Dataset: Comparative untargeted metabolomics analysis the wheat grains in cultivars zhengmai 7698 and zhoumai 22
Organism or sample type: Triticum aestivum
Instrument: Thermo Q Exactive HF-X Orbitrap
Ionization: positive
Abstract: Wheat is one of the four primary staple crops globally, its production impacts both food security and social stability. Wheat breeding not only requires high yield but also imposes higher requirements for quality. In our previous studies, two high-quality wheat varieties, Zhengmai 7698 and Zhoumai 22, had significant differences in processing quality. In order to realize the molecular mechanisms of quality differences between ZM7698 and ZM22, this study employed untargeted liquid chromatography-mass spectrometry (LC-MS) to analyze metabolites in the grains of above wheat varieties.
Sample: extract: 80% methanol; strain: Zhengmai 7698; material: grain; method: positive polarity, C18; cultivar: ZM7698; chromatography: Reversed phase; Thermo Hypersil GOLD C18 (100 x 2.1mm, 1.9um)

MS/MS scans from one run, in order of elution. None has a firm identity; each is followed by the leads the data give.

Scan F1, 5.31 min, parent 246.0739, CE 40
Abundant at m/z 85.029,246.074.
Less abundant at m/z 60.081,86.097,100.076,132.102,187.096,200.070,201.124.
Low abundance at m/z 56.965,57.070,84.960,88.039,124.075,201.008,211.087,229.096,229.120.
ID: Tentative formulas, best first: C11H13NNaO4+ 0.10. Low-mass fragments fit 100.076 C5H10NO+, 86.097 C5H12N+, 85.029 C4H5O2+, 60.081 C3H10N+.

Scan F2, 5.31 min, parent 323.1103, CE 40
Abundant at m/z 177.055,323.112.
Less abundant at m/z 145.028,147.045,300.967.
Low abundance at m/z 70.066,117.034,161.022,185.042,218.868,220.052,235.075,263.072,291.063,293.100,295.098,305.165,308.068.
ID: Neutral losses: CH2O to 293.100. Low-mass fragments fit 70.066 C4H8N+.

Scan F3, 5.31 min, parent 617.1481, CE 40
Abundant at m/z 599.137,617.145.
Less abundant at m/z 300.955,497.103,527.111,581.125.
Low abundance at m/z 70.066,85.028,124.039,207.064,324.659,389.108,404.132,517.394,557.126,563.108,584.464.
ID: Low-mass fragments fit 85.028 C4H5O2+, 70.066 C4H8N+.

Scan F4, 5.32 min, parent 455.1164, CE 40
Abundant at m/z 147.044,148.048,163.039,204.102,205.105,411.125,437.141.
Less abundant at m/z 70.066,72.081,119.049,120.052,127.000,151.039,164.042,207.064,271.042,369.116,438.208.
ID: C18H24NaO12+; most likely C18H24O12 as [M+Na]+. No structure assigned. The spectrum may be mixed.

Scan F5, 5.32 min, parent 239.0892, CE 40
Abundant at m/z 239.090 [C10H16NaO5+ (precursor)].
Less abundant at m/z 175.112,207.066,216.024,221.117.
Low abundance at m/z 81.070 [C6H9+],91.055 [C7H7+],95.049 [C6H7O+],105.070 [C8H9+],119.049 [C8H7O+],133.065 [C9H9O+],137.060 [C8H9O2+],147.044 [C9H7O2+],149.096,161.060 [C10H9O2+],175.039,193.086,221.079 [C10H14NaO4+].
ID: Ion formula probably C10H16NaO5+. This spectrum alone may not be enough to confirm it. Confidence 0.69.

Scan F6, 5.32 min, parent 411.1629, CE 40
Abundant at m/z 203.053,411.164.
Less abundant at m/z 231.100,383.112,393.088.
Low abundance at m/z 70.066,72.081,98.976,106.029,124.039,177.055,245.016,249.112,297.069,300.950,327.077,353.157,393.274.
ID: Low-mass fragments fit 72.081 C4H10N+, 70.066 C4H8N+. The spectrum may be mixed.

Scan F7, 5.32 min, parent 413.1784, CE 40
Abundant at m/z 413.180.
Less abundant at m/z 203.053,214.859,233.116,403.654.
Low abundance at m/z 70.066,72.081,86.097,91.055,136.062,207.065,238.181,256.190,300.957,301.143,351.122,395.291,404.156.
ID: Neutral losses: C6H12O6 to 233.116. Low-mass fragments fit 136.062 C5H6N5+, 91.055 C7H7+, 86.097 C5H12N+, 72.081 C4H10N+, 70.066 C4H8N+.

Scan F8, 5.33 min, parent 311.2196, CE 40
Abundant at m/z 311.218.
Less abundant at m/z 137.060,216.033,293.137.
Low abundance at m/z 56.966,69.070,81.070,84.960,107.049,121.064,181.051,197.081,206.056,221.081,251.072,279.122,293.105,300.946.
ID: Low-mass fragments fit 81.070 C6H9+, 69.070 C5H9+. The spectrum may be mixed.

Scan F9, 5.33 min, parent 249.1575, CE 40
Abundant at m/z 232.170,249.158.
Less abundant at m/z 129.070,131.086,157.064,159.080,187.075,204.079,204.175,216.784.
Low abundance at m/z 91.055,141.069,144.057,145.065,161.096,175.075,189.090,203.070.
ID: No confident match or formula. The spectrum may be mixed.

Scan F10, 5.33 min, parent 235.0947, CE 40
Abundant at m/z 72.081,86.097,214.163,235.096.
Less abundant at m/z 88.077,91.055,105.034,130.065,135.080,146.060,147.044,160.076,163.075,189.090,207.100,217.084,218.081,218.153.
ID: Low-mass fragments fit 130.065 C9H8N+, 91.055 C7H7+, 88.077 C4H10NO+, 86.097 C5H12N+, 72.081 C4H10N+. The spectrum may be mixed.

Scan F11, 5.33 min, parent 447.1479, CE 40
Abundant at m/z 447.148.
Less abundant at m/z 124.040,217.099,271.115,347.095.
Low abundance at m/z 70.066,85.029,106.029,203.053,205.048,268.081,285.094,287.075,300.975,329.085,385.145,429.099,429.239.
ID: Low-mass fragments fit 124.040 C6H6NO2+, 85.029 C4H5O2+, 70.066 C4H8N+. The spectrum may be mixed.

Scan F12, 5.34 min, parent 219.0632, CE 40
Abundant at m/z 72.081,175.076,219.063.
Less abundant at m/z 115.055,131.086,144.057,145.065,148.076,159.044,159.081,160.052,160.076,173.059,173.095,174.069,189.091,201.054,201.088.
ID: Composition C10H12NaO4+; not identified further. This ion alone may not settle the call.

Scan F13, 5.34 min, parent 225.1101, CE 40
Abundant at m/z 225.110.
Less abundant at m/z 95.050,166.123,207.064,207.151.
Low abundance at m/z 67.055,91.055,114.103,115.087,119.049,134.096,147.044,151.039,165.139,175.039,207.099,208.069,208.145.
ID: Ion formula probably C10H18NaO4+. This spectrum alone may not be enough to confirm it.

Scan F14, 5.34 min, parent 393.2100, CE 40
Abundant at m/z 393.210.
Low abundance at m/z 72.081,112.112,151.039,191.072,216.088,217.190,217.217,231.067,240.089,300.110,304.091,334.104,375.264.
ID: Low-mass fragments fit 112.112 C7H14N+, 72.081 C4H10N+.

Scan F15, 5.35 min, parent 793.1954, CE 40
Abundant at m/z 91.055 [C7H7+],119.050 [C8H7O+],147.044 [C9H7O2+],175.039 [C10H7O3+],207.065 [C11H11O4+],214.985,775.185 [C37H36NaO17+],793.194 [C37H38NaO18+ (precursor)].
Less abundant at m/z 214.959,300.965 [C4H6NaO14+],345.034,449.084 [C22H18NaO9+],509.088,569.128 [C26H26NaO13+],587.137,733.172,757.173,776.192.
ID: Tentatively COc1cc(C=CC(=O)OC2C(c3c(O)c(C4OCC(O)C(O)C4O)c(O)c4c(=O)cc(-c5ccc(O)cc5)oc34)OC(CO)C(O)C2O)cc(OC)c1O or a related isomer (C37H38O18, [M+Na]+). Class: Flavonoids. Confidence 0.52.
